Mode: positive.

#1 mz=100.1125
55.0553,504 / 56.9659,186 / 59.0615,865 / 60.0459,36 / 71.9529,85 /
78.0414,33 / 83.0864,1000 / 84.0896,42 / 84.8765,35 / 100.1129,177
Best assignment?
By mass alone: 83.0864 C6H11+, 55.0553 C4H7+. Observed at 514 s.

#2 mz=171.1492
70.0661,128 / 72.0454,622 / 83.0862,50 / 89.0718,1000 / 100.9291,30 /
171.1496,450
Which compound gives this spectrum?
By mass alone: 89.0718 C3H9N2O+, 72.0454 C3H6NO+, 70.0661 C4H8N+. Observed at 515 s.

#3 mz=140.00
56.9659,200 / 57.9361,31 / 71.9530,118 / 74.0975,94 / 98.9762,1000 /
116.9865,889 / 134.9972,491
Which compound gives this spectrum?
Likely inorganic or metal-containing ion. Observed at 518 s.

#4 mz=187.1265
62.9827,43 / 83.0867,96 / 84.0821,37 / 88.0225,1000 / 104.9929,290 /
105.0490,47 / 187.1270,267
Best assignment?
By mass alone: 83.0867 C6H11+. Observed at 518 s.

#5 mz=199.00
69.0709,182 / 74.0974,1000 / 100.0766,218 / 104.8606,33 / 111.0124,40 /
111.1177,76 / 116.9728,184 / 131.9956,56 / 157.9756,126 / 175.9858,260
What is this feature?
Likely metal adduct ion. Observed at 520 s.

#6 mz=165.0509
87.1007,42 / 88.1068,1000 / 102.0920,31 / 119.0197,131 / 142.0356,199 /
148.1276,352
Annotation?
Reads as magnesium adduct ion (MgC6H9N2O2+). This scan alone may not settle the call. Observed at 522 s.

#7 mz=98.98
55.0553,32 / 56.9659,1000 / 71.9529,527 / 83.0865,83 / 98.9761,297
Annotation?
Likely inorganic or metal-containing ion. Observed at 525 s.

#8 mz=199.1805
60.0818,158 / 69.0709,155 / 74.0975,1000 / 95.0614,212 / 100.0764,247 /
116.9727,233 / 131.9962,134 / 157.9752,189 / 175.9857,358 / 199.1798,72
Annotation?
By mass alone: 100.0764 C5H10NO+, 74.0975 C4H12N+, 69.0709 C5H9+, 60.0818 C3H10N+. Observed at 529 s.

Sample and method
Organism or sample type: Microbacterium_sp
Acquired on: Q Exactive
Preparation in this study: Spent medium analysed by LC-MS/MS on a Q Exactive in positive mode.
This injection: material: spent medium; strain: URHA0036; treatment: bacterial isolate incubation in plant exudates; method: Q Exactive, positive mode, LC-MS/MS
Title: Avena isolates exudates uptake
Tags: Avena, isolates, exudates, uptake
